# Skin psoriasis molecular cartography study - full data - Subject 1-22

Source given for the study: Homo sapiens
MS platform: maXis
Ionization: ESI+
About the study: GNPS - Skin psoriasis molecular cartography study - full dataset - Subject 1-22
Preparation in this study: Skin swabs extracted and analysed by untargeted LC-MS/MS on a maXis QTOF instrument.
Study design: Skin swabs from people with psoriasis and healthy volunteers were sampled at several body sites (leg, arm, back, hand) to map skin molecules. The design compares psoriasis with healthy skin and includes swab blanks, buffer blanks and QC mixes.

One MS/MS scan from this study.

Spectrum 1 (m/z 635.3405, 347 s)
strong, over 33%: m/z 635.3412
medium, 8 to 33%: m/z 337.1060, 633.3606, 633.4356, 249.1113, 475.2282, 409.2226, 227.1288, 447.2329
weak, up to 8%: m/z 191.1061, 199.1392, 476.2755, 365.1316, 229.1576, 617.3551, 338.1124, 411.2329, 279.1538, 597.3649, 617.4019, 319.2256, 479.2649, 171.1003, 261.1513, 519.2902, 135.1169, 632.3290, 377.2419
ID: Small ions: 135.1169 C10H15+. No confident formula. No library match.
